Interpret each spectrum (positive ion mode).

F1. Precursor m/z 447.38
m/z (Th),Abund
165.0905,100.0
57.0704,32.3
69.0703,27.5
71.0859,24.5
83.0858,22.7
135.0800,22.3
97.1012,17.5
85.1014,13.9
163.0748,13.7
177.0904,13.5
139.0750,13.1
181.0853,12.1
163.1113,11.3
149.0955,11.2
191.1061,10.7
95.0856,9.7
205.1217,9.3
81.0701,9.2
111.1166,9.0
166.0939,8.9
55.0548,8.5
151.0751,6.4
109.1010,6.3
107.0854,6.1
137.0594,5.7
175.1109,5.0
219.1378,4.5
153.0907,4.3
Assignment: Low-mass fragments fit 111.1166 C8H15+, 109.1010 C8H13+, 107.0854 C8H11+, 97.1012 C7H13+, 95.0856 C7H11+, 85.1014 C6H13+, 83.0858 C6H11+, 81.0701 C6H9+, 71.0859 C5H11+, 69.0703 C5H9+, 57.0704 C4H9+, 55.0548 C4H7+. No formula scored well. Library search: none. Observed at 9.6 min.

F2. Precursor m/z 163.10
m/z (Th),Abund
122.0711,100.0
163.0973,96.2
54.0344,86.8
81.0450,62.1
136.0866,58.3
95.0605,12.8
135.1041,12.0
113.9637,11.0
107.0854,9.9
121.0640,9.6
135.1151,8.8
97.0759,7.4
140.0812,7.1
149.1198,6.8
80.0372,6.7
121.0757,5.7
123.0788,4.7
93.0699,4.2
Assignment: Low-mass fragments fit 107.0854 C8H11+, 81.0450 C4H5N2+, 54.0344 C3H4N+. No formula scored well. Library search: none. Observed at 9.6 min.

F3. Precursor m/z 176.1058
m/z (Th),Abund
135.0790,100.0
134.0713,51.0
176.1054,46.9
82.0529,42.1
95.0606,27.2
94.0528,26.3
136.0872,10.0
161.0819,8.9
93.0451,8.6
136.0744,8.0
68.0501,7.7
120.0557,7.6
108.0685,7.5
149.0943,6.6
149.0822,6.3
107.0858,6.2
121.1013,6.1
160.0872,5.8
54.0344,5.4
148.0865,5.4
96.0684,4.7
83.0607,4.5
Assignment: Low-mass fragments fit 160.0872 C9H10N3+, 149.0822 C7H9N4+, 136.0872 C7H10N3+, 134.0713 C7H8N3+, 121.1013 C9H13+, 120.0557 C6H6N3+, 107.0858 C8H11+, 68.0501 C4H6N+, 54.0344 C3H4N+. No formula scored well. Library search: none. Observed at 9.6 min.

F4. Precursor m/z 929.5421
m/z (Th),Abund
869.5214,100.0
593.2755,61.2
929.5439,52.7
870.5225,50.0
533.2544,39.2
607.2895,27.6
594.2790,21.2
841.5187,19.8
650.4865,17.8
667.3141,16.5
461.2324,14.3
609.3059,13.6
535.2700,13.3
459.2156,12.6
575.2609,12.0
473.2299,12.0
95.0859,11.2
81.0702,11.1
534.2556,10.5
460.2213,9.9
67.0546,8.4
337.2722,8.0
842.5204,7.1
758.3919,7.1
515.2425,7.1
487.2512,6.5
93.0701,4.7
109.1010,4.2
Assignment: Low-mass fragments fit 95.0859 C7H11+, 81.0702 C6H9+, 67.0546 C5H7+. No formula scored well. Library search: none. Observed at 9.6 min.

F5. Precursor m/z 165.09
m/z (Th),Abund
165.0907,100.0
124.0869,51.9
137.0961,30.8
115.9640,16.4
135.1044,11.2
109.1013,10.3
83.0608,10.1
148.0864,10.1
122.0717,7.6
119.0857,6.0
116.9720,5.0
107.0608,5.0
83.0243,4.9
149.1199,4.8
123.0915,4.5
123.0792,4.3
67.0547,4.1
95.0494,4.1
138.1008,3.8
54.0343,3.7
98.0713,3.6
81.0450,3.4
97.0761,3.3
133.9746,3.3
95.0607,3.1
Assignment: Low-mass fragments fit 137.0961 C9H13O+, 124.0869 C6H10N3+, 123.0915 C7H11N2+, 122.0717 C6H8N3+, 119.0857 C9H11+, 109.1013 C8H13+, 107.0608 C6H7N2+, 98.0713 C4H8N3+, 97.0761 C5H9N2+, 95.0607 C5H7N2+, 95.0494 C6H7O+, 67.0547 C5H7+. No formula scored well. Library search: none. Observed at 9.6 min.

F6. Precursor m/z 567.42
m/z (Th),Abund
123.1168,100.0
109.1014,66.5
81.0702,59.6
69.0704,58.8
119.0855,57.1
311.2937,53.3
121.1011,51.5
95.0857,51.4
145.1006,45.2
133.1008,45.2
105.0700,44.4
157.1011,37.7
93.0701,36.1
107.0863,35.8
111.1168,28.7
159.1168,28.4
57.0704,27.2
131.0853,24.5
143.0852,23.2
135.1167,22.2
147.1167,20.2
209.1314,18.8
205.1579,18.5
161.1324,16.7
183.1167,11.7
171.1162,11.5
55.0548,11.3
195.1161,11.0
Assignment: Low-mass fragments fit 161.1324 C12H17+, 159.1168 C12H15+, 157.1011 C12H13+, 147.1167 C11H15+, 143.0852 C11H11+, 135.1167 C10H15+, 133.1008 C10H13+, 131.0853 C10H11+, 123.1168 C9H15+, 121.1011 C9H13+, 119.0855 C9H11+, 111.1168 C8H15+, 109.1014 C8H13+, 107.0863 C8H11+, 105.0700 C8H9+, 95.0857 C7H11+, 93.0701 C7H9+, 81.0702 C6H9+, 69.0704 C5H9+, 57.0704 C4H9+, 55.0548 C4H7+. No formula scored well. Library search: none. Observed at 9.6 min.

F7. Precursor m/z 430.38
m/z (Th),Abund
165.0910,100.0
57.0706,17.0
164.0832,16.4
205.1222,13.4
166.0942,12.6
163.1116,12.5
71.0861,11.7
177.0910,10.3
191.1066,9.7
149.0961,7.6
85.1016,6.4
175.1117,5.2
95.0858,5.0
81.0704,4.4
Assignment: Low-mass fragments fit 163.1116 C11H15O+, 149.0961 C10H13O+, 95.0858 C7H11+, 85.1016 C6H13+, 71.0861 C5H11+. No formula scored well. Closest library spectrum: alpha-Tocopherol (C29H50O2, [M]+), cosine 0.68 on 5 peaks; too weak to name it. Observed at 9.6 min.

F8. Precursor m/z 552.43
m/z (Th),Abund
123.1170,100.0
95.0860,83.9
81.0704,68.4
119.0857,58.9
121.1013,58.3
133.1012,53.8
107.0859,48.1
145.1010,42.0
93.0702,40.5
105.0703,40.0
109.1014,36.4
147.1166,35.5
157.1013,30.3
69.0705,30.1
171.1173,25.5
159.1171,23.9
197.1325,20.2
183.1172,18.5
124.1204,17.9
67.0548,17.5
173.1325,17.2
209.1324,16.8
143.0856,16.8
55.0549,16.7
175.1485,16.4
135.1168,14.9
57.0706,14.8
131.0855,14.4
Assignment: Low-mass fragments fit 173.1325 C13H17+, 171.1173 C13H15+, 159.1171 C12H15+, 157.1013 C12H13+, 147.1166 C11H15+, 145.1010 C11H13+, 143.0856 C11H11+, 135.1168 C10H15+, 133.1012 C10H13+, 131.0855 C10H11+, 123.1170 C9H15+, 121.1013 C9H13+, 119.0857 C9H11+, 109.1014 C8H13+, 107.0859 C8H11+, 105.0703 C8H9+, 95.0860 C7H11+, 93.0702 C7H9+, 81.0704 C6H9+, 69.0705 C5H9+, 67.0548 C5H7+, 57.0706 C4H9+, 55.0549 C4H7+. No formula scored well. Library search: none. Observed at 9.7 min.

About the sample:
Sample origin: Euphorbiaceae
Acquired on: Q-Exactive Plus
Preparation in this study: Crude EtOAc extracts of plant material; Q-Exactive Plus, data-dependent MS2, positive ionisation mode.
This injection: method: Q-Exactive Plus, ddMS2, positive mode; extract: ethyl acetate; material: plant crude extract; setting: New Caledonia
Study: New Caledonian Euphorbiaceae part1
Keywords: euphorbiaceae, new-caledonia
MassIVE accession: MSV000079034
